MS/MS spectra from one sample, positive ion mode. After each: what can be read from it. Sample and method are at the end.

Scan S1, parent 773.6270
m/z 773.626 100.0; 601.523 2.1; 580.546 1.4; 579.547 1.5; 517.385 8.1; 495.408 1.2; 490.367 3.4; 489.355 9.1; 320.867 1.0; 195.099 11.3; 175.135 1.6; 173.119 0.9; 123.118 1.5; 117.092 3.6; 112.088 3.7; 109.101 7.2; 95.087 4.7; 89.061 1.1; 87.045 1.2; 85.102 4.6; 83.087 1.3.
Small ions: 109.101 C8H13+, 87.045 C4H7O2+. No confident formula. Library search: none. Eluted at 7.7 min.

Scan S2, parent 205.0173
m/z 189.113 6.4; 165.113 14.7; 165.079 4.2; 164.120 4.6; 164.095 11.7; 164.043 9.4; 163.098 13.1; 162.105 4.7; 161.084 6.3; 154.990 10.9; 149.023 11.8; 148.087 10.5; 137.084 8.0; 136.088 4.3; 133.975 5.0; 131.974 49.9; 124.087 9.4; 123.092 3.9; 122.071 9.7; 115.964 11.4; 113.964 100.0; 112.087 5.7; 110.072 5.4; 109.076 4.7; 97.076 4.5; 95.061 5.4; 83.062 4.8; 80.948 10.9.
Probably not a sample metabolite as such: iron adduct ion, FeC7H9N4+. Estimated probability 0.77. Eluted at 7.7 min.

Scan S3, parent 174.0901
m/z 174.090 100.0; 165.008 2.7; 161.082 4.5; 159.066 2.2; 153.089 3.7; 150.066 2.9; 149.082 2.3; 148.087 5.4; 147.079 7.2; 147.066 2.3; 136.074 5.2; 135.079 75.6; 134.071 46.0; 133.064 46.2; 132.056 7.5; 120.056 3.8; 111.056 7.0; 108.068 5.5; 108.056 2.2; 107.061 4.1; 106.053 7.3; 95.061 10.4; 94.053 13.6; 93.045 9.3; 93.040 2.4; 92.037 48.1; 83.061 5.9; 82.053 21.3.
Small ions: 132.056 C7H6N3+, 120.056 C6H6N3+, 107.061 C6H7N2+. No confident formula. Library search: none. Eluted at 7.6 min.

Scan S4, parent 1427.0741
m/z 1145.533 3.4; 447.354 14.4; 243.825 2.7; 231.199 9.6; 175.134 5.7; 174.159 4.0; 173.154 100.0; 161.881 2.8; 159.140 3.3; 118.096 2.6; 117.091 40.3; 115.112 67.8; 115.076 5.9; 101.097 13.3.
Small ions: 117.091 C6H13O2+, 115.112 C7H15O+. No confident formula. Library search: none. Eluted at 7.6 min.

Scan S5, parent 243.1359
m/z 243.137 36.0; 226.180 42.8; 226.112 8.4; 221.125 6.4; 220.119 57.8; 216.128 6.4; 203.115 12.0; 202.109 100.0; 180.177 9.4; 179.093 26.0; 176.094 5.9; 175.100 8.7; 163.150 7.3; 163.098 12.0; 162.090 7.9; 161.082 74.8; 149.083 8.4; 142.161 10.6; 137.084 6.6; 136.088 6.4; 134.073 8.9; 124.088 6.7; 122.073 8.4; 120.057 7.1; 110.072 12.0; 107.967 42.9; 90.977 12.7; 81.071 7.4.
The ion is C12H15N6+. Another ion of the same compound would help confirm this. Eluted at 7.6 min.

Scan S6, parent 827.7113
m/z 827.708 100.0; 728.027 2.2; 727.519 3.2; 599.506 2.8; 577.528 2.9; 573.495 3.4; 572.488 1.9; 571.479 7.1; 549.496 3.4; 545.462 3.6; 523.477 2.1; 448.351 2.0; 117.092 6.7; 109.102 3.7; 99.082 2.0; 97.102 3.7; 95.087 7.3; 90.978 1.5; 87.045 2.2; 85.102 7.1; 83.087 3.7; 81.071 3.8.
Best ion formula, uncertain: C53H95O6+. Another ion of the same compound would help confirm this. Eluted at 7.6 min.

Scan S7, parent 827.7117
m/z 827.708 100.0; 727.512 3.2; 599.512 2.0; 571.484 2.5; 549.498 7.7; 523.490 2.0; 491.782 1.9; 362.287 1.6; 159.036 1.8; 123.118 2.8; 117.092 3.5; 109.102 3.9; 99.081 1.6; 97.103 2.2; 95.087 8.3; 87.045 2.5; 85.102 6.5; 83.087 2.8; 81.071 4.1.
Best ion formula, uncertain: C53H95O6+. A better scan would help confirm this. Eluted at 7.5 min.

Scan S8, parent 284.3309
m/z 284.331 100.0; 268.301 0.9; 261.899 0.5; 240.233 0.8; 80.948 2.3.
The ion is C19H42N+. Eluted at 7.6 min.

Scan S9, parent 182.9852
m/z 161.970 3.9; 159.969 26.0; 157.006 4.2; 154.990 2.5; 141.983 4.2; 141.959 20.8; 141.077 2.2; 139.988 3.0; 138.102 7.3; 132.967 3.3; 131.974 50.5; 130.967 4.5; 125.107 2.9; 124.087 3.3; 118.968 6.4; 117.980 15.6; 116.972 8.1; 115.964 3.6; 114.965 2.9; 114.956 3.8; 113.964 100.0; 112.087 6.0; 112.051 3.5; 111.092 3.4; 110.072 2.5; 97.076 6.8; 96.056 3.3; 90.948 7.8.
Reads as inorganic or metal-containing ion. Estimated probability 0.80. Eluted at 7.5 min.

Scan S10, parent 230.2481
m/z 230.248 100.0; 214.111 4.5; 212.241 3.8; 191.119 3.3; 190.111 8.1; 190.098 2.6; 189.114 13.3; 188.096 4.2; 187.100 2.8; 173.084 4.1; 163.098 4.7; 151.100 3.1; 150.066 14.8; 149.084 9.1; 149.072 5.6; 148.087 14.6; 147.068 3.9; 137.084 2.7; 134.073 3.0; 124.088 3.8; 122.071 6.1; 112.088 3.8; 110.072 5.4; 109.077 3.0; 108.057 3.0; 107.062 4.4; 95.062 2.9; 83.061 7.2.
Best ion formula, uncertain: C14H32NO+. A better scan would help confirm this. Eluted at 7.7 min.

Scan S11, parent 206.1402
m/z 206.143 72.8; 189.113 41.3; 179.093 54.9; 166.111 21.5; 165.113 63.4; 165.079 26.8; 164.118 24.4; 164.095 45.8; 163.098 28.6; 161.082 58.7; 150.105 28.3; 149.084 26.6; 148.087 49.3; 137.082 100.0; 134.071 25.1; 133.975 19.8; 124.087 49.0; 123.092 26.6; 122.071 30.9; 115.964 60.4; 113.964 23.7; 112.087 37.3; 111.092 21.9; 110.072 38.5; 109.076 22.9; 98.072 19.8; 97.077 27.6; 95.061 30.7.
Losses from the precursor: NH3 to 189.113, C2H7N to 161.082. Small ions: 164.118 C9H14N3+, 148.087 C8H10N3+, 134.071 C7H8N3+, 123.092 C7H11N2+, 111.092 C6H11N2+, 109.076 C6H9N2+, 97.077 C5H9N2+, 95.061 C5H7N2+. No confident formula. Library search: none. Eluted at 7.6 min.

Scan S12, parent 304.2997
m/z 304.300 100.0 [C21H38N+ (precursor)]; 287.241 1.2; 213.241 5.1; 212.237 25.6 [C14H30N+ loss of C7H8]; 201.166 1.0; 110.072 1.3; 92.059 2.9; 91.055 42.1 [C7H7+]; 90.978 1.1.
C21H38N+; most likely C21H38N as [M]+. No structure assigned. Class: Benzene and substituted derivatives. A better scan would help confirm this. Estimated probability 0.84. Eluted at 7.5 min.
Ranked candidates for C21H38N [M]+: Benzododecinium, CCCCCCCCCCCC[N+](C)(C)Cc1ccccc1 (30%) | benzyl-dodecan-2-yl-dimethylazanium, CCCCCCCCCCC(C)[N+](C)(C)Cc1ccccc1 (5%) | other (65%)

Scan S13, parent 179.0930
m/z 179.093 21.9 [C8H11N4O+ (precursor)]; 163.098 6.5; 162.102 12.1; 161.082 8.8 [C8H9N4+ loss of H2O]; 152.082 5.3 [C7H10N3O+ loss of HCN]; 139.988 5.8; 139.098 13.3; 139.061 12.8 [C5H7N4O+ loss of C3H4]; 138.102 26.4; 138.086 5.7; 137.106 9.7; 137.082 100.0 [C6H9N4+ loss of C2H2O]; 136.087 29.7 [C7H10N3+ loss of HNCO]; 122.071 12.7 [C6H8N3+ loss of C2H3NO]; 121.076 7.3 [C7H9N2+ loss of CH2N2O]; 120.056 8.0 [C6H6N3+ loss of C2H5NO]; 119.049 7.1; 116.972 13.4; 112.087 18.0 [C5H10N3+ loss of C3HNO]; 111.969 6.3; 111.092 10.8 [C6H11N2+ loss of C2N2O]; 111.081 5.7; 110.072 24.9 [C5H8N3+ loss of C3H3NO]; 109.076 7.3 [C6H9N2+ loss of C2H2N2O]; 97.076 13.1 [C5H9N2+ loss of C3H2N2O]; 96.056 8.3 [C4H6N3+ loss of C4H5NO]; 95.061 24.4 [C5H7N2+ loss of C3H4N2O]; 81.045 5.8 [C4H5N2+ loss of C4H6N2O].
Best ion formula, uncertain: C8H11N4O+. Estimated probability 0.88. Eluted at 7.6 min.

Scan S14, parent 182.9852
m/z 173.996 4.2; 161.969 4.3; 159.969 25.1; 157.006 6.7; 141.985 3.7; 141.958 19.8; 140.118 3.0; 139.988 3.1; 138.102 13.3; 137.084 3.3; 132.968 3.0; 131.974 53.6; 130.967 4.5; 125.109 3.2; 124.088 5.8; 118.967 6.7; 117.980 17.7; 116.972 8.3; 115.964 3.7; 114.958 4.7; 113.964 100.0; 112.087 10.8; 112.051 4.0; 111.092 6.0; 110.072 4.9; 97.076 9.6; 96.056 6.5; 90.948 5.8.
Reads as inorganic or metal-containing ion. Estimated probability 0.80. Eluted at 7.6 min.

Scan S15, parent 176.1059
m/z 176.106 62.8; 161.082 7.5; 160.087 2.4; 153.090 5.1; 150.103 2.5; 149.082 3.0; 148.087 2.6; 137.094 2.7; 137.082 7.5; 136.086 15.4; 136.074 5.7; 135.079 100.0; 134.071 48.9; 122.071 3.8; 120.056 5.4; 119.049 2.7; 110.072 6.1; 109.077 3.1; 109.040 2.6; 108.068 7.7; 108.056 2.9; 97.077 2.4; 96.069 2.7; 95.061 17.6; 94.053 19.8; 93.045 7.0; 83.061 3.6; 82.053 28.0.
Best ion formula, uncertain: C11H14NO+. A better scan would help confirm this. Eluted at 7.5 min.

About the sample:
Listed for the study as a whole: Homo sapiens, environmental samples
Acquired on: Orbitrap (Q-Exactive)
Preparation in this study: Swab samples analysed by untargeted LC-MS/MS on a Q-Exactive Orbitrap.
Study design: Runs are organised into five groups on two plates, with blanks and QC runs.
Sample metadata: material: swab
Accession: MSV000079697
